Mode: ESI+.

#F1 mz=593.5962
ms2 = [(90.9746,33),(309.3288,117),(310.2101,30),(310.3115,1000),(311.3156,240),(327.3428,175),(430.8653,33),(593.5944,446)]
Tentative composition C38H77N2O2+. The call may need more than this one scan. RT 14.0 min.
Annotated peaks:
309.3288: C20H41N2+
310.3115: C20H40NO+
593.5944: C38H77N2O2+ precursor
Chance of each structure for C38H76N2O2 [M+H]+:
CCCCCCCCCCCCCCCCCC(=O)NCCNC(=O)CCCCCCCCCCCCCCCCC: 0.30
other: 0.70

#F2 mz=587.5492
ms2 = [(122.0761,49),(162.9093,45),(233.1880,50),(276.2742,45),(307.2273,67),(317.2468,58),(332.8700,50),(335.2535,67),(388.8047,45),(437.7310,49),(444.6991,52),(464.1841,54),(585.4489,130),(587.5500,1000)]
The ion is C36H72N2NaO2+. Another ion of the same compound would help confirm this. RT 11.5 min.

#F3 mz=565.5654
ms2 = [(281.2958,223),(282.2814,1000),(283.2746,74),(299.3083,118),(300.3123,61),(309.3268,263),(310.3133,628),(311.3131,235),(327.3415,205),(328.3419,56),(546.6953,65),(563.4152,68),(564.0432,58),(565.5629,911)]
[M+H]+ of C36H72N2O2; a weak lead is N-[2-(hexadecanoylamino)ethyl]octadecanamide, CCCCCCCCCCCCCCCCCC(=O)NCCNC(=O)CCCCCCCCCCCCCCC or something close to it. Class: Fatty Acyls. RT 11.3 min.
Annotated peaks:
281.2958: C18H37N2+
282.2814: C18H36NO+
283.2746: C17H35N2O+
299.3083: C18H39N2O+
309.3268: C20H41N2+
310.3133: C20H40NO+
327.3415: C20H43N2O+
565.5629: C36H73N2O2+ precursor
Chance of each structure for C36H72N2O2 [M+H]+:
N-[2-(hexadecanoylamino)ethyl]octadecanamide, CCCCCCCCCCCCCCCCCC(=O)NCCNC(=O)CCCCCCCCCCCCCCC: 0.43
other: 0.57

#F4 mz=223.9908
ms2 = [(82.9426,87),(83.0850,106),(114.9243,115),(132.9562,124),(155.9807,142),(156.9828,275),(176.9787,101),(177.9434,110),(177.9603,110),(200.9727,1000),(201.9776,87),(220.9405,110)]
Likely inorganic or metal-containing ion. RT 11.5 min.

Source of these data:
Species: Citrus sinensis
Acquired on: maXis 4G
Preparation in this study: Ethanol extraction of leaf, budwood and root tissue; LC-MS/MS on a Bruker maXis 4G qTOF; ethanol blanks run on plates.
Setting: orchard grove
Strain: Hamlin scion
Material: Budwood
Disease rating: 1
Genotype: rootstock Swingle
Health: Survivor
Extract: ethanol
Study: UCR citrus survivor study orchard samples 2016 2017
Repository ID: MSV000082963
